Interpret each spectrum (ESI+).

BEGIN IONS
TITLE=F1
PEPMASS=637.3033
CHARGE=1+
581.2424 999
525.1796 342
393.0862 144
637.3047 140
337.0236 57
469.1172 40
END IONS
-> Neutral losses: C4H8 to 581.2424. Best ion formula, uncertain: C33H51O8P2+. Another ion of the same compound would help confirm this. RT 469 s.

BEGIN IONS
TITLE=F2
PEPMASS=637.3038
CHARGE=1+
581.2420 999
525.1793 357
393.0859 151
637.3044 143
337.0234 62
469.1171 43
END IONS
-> Neutral losses: C4H8 to 581.2420. Best ion formula, uncertain: C33H51O8P2+. Another ion of the same compound would help confirm this. RT 478 s.

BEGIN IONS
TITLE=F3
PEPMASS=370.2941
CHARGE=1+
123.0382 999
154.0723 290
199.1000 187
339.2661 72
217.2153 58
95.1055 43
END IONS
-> Best ion formula, uncertain: C21H40NO4+. This scan alone may not settle the call. Some main peaks are unassigned, so the spectrum may be mixed. RT 480 s.

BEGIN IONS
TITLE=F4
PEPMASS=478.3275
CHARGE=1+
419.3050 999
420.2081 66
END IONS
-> The ion is C24H49NO6P+. This scan alone may not settle the call. RT 444 s.

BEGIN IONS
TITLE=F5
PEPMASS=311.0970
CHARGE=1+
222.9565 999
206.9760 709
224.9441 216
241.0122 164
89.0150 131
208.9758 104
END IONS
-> Likely siloxane background ion. This scan alone may not settle the call. RT 490 s.

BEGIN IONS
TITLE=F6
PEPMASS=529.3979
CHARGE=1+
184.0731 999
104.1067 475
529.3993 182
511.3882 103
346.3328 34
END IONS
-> Neutral losses: H2O to 511.3882. Low-mass fragments fit 104.1067 C5H14NO+. Ranked ion formulas (unconfirmed): C25H58N2O7P+, score 0.17. RT 468 s.

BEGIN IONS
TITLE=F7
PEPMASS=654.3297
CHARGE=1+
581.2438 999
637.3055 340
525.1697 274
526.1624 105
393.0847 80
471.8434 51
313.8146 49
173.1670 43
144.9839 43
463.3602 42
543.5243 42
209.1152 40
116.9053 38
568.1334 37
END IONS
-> Neutral losses: NH3 to 637.3055. Best ion formula, uncertain: C33H54NO8P2+. RT 471 s.
Ranked candidates for C33H50O8P2 [M+NH4]+: 0.33 CC(C)(C)c1ccc(OP2(=O)OCC3(CO2)COP(=O)(Oc2ccc(C(C)(C)C)cc2C(C)(C)C)OC3)c(C(C)(C)C)c1; 0.67 not listed

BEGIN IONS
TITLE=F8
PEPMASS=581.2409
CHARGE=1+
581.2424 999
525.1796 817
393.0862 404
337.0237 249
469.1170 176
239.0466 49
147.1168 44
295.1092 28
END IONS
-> Neutral losses: C4H8 to 525.1796. Low-mass fragments fit 147.1168 C11H15+. RT 479 s.

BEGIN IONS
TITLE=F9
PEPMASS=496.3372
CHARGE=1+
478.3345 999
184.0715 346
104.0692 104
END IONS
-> Best ion formula, uncertain: C24H51NO7P+. Some main peaks are unassigned, so the spectrum may be mixed. RT 445 s.

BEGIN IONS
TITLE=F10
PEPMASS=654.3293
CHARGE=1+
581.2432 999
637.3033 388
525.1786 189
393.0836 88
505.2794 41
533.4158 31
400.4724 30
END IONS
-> Neutral losses: NH3 to 637.3033. Best ion formula, uncertain: C33H54NO8P2+. RT 463 s.
Ranked candidates for C33H50O8P2 [M+NH4]+: 0.33 CC(C)(C)c1ccc(OP2(=O)OCC3(CO2)COP(=O)(Oc2ccc(C(C)(C)C)cc2C(C)(C)C)OC3)c(C(C)(C)C)c1; 0.67 not listed

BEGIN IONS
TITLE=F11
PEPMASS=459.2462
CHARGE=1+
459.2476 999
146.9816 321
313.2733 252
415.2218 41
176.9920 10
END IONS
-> [M+Na]+ of C21H41O7P; a weak lead is C=COP(=O)(O)OCC(O)COC(=O)CCCCCCCCCCCCCCC or something close to it. Class: Glycerophospholipids. RT 452 s.
Ranked candidates for C21H41O7P [M+Na]+: 0.25 C=COP(=O)(O)OCC(O)COC(=O)CCCCCCCCCCCCCCC; 0.10 CCCCCCCCCCCCCCCC(=O)OCC(O)COP1(=O)OCCO1 (in silico); 0.65 not listed

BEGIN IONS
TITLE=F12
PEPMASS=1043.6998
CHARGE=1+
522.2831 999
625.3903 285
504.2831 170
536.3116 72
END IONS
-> The ion is C52H105N2O14P2+. This scan alone may not settle the call. Some main peaks are unassigned, so the spectrum may be mixed. RT 461 s.

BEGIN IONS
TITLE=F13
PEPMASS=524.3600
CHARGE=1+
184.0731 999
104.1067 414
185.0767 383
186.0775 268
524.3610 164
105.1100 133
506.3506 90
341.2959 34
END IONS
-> Best ion formula, uncertain: C26H53NO7P+. What was isolated is the M+2 isotope of that ion. RT 462 s.

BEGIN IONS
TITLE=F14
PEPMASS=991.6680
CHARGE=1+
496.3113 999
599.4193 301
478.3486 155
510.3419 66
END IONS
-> The ion is C48H101N2O14P2+. This scan alone may not settle the call. RT 454 s.

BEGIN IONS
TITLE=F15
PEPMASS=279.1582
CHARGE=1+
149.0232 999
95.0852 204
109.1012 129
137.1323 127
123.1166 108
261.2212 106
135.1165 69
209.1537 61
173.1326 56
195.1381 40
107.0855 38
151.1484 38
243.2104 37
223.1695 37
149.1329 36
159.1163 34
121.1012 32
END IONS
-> C16H23O4+; most likely C16H22O4 as [M+H]+. No structure assigned. Class: Benzene and substituted derivatives. RT 483 s.
Ranked candidates for C16H22O4 [M+H]+: 0.30 Dibutyl phthalate, CCCCOC(=O)c1ccccc1C(=O)OCCCC; 0.07 Diisobutyl phthalate, CC(C)COC(=O)c1ccccc1C(=O)OCC(C)C; 0.05 MEHP, CCCCC(CC)COC(=O)c1ccccc1C(=O)O; 0.58 not listed

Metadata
Instrument: LTQ Velos ETD
Run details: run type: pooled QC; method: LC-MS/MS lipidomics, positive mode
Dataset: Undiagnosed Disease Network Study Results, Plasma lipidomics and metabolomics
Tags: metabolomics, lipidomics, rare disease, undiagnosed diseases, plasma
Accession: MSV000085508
